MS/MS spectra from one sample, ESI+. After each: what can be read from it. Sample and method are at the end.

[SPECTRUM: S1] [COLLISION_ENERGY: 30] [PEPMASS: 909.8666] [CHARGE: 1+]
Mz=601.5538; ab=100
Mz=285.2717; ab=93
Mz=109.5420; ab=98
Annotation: Ion formula C57H114NO6+; adduct and structure open. What was isolated is the M+1 isotope of that ion. The spectrum may be mixed. Retention time: 1307 s.

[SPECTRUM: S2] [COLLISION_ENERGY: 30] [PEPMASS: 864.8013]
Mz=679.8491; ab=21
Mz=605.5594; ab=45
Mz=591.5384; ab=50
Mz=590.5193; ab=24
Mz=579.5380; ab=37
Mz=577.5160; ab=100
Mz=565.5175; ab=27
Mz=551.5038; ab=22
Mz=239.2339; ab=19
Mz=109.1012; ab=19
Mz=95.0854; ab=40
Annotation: Main product ions: 565.5175 C36H69O4+, 551.5038 C35H67O4+, 109.1012 C8H13+, 95.0854 C7H11+. Ion formula C54H106NO6+; adduct and structure open. The spectrum may be mixed. Retention time: 1304 s.

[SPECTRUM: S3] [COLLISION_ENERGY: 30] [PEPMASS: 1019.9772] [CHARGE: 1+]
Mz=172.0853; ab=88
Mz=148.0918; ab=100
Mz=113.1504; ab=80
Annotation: Ion formula probably C65H128NO6+. What was isolated is the M+1 isotope of that ion. Retention time: 1341 s.

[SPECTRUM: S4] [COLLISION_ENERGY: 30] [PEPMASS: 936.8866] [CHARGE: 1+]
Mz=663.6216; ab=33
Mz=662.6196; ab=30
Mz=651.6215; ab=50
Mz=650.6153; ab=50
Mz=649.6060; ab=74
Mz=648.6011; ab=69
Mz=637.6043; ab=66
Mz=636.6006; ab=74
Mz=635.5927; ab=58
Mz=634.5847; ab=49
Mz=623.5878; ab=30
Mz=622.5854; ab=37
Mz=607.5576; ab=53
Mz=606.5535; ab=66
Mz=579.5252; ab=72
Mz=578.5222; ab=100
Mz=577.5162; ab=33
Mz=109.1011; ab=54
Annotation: Ion formula probably C59H116NO6+. What was isolated is the M+2 isotope of that ion. Retention time: 1301 s.

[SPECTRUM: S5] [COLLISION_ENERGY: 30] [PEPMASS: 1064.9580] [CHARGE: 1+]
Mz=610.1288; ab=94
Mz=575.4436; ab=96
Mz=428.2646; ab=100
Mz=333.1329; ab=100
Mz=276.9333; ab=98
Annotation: Ion formula probably C69H126NO6+. Retention time: 1284 s.

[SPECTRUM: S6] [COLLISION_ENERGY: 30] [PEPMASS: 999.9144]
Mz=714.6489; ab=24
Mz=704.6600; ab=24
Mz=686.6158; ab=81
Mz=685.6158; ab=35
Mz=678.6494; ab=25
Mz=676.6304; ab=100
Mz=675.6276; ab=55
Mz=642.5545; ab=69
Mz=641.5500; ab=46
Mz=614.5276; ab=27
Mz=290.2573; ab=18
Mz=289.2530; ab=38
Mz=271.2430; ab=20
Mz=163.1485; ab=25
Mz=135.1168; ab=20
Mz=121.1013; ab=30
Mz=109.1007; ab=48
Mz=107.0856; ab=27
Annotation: Ion formula C64H120NO6+; adduct and structure open. Class: Glycerolipids. What was isolated is the M+1 isotope of that ion. Retention time: 1299 s.

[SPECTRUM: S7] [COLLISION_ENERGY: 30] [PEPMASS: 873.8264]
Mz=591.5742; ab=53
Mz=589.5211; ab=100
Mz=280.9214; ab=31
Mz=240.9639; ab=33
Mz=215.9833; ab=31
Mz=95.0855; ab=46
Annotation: Ion formula probably C57H109O5+. Retention time: 1300 s.

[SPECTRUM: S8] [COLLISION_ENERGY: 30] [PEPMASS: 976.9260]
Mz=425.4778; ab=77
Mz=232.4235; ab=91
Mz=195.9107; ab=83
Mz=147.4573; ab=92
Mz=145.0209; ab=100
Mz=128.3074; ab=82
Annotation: Ion formula probably C62H122NO6+. Much of the strong signal is not assigned to this ion. Retention time: 1330 s.

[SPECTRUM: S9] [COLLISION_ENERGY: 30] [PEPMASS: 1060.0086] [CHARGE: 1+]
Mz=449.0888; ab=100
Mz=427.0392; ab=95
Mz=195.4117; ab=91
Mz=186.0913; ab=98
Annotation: Ion formula probably C68H132NO6+. What was isolated is the M+1 isotope of that ion. Retention time: 1319 s.

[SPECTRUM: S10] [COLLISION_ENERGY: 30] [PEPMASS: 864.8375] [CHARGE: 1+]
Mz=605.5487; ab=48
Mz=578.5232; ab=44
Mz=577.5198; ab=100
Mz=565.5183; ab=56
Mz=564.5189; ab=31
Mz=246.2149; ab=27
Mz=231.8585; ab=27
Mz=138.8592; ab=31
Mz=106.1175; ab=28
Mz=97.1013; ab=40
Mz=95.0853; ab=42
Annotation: Fragments: 565.5183 C36H69O4+, 97.1013 C7H13+, 95.0853 C7H11+. Ion formula probably C55H110NO5+. Much of the strong signal is not assigned to this ion. The spectrum may be mixed. Retention time: 1305 s.

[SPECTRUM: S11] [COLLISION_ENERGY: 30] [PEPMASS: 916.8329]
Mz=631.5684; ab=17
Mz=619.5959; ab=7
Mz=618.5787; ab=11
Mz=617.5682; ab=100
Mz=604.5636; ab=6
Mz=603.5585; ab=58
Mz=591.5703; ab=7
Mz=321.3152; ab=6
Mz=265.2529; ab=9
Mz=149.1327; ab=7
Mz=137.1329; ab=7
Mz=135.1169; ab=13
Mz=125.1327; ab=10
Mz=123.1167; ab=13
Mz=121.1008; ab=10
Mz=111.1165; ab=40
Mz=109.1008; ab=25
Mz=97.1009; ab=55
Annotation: Assigned ions: 123.1167 C9H15+, 111.1165 C8H15+, 109.1008 C8H13+, 97.1009 C7H13+. Ion formula C58H110NO6+; adduct and structure open. Class: Glycerolipids. The spectrum may be mixed. Retention time: 1299 s.

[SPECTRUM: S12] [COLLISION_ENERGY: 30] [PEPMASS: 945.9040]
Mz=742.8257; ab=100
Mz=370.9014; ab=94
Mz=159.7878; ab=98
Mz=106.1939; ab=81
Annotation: Ion formula probably C61H118NO5+. What was isolated is the M+1 isotope of that ion. Retention time: 1311 s.

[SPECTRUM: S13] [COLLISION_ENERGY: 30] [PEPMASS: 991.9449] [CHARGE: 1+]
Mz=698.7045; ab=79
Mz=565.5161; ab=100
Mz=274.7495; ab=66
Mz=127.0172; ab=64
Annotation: Ion formula probably C63H124NO6+. What was isolated is the M+1 isotope of that ion. Retention time: 1331 s.

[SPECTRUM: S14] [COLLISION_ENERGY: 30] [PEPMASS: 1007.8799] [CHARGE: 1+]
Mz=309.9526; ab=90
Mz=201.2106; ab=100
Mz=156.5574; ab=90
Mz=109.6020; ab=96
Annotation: Ion formula probably C65H116NO6+. What was isolated is the M+1 isotope of that ion. Retention time: 1283 s.

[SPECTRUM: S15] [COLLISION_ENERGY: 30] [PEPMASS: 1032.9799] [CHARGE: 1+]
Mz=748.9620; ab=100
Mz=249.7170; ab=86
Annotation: Ion formula probably C66H128NO6+. What was isolated is the M+2 isotope of that ion. Retention time: 1298 s.

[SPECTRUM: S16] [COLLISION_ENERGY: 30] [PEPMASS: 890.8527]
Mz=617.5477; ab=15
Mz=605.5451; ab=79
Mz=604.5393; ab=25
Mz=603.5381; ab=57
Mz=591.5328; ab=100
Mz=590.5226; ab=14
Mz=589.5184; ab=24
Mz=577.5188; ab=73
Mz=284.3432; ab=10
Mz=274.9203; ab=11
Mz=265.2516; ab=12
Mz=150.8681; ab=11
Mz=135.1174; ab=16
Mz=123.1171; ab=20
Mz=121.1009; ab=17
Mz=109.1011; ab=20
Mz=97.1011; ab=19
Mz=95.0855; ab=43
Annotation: Peaks explained: 591.5328 C38H71O4+, 577.5188 C37H69O4+, 95.0855 C7H11+. Ion formula probably C57H112NO5+. The spectrum may be mixed. Retention time: 1310 s.

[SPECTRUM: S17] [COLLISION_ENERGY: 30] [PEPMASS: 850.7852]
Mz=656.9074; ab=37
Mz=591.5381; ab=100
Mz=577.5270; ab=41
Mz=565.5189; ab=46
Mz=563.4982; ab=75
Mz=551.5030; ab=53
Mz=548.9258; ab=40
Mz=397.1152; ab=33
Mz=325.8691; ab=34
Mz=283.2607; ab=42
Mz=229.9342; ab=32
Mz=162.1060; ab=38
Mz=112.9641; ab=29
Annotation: Peaks explained: 565.5189 C36H69O4+, 551.5030 C35H67O4+. Ion formula C53H104NO6+; adduct and structure open. Retention time: 1301 s.

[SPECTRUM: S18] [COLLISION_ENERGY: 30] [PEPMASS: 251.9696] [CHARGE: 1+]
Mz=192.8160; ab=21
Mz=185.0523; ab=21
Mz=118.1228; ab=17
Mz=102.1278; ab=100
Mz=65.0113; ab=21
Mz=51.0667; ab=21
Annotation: No confident match or formula. The spectrum may be mixed. Retention time: 1326 s.

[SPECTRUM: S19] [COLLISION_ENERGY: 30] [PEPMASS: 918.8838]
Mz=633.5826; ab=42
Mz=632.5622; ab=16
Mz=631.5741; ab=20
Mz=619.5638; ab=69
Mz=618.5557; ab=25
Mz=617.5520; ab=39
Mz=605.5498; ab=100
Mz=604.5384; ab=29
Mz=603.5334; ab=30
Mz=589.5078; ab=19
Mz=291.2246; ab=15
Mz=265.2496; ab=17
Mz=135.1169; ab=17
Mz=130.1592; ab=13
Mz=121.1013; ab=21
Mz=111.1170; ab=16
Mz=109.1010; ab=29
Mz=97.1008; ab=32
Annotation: Ion formula probably C59H116NO5+. The call may need more than this one scan. The spectrum may be mixed. Retention time: 1319 s.

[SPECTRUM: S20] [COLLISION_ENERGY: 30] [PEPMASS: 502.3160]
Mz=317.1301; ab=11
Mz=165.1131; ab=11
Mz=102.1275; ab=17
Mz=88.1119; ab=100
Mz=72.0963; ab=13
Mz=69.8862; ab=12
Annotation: Low-mass fragments fit 165.1131 C8H13N4+, 102.1275 C6H16N+, 88.1119 C5H14N+. Retention time: 1280 s.

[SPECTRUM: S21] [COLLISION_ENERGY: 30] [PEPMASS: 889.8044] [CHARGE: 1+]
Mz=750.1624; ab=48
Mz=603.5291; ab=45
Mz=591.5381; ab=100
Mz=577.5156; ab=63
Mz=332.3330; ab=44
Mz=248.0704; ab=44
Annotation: Ion formula C56H106NO6+; adduct and structure open. What was isolated is the M+1 isotope of that ion. Retention time: 1407 s.

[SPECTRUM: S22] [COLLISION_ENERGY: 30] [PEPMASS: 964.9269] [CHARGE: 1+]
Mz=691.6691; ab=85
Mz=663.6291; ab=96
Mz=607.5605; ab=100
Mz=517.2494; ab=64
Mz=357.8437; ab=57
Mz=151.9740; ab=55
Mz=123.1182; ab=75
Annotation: Ion formula probably C61H122NO6+. Retention time: 1324 s.

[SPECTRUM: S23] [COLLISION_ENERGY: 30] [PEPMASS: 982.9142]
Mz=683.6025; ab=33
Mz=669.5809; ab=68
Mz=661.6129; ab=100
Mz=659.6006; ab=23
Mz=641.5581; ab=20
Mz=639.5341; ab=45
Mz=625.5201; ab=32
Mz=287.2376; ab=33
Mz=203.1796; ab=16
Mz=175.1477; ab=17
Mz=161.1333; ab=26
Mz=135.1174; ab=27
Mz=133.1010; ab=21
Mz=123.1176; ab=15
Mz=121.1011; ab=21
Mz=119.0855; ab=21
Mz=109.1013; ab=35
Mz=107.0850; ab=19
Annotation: Low-mass fragments fit 133.1010 C10H13+, 121.1011 C9H13+, 119.0855 C9H11+, 109.1013 C8H13+, 107.0850 C8H11+. Retention time: 1286 s.

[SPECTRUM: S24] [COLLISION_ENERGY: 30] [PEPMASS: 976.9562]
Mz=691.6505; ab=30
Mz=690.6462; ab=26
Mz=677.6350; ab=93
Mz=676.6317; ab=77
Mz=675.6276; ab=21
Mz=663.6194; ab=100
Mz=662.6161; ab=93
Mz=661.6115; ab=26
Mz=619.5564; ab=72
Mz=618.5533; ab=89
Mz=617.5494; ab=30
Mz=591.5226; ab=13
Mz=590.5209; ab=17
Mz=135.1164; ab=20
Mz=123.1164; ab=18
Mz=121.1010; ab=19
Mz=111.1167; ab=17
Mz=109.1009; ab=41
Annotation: Low-mass fragments fit 135.1164 C10H15+, 123.1164 C9H15+, 121.1010 C9H13+, 111.1167 C8H15+, 109.1009 C8H13+. Retention time: 1307 s.

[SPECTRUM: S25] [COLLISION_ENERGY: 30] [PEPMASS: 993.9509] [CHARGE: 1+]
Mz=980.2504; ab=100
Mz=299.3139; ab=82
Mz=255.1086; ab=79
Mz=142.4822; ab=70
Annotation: Ion formula probably C62H125N2O6+. Another ion of the same compound would help confirm this. Much of the strong signal is not assigned to this ion. Retention time: 1292 s.

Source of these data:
Organism: Caenorhabditis elegans
Instrument: Thermo Orbitrap ID-X Tribrid
Sample: genotype: wild type; medium: NGM plates with OP50, 51 mM NaCl; method: positive mode lipidomics, C18; material: whole worms (day 1 adults); time: day 1 adult; sample source: C.Elegans tissue
Study: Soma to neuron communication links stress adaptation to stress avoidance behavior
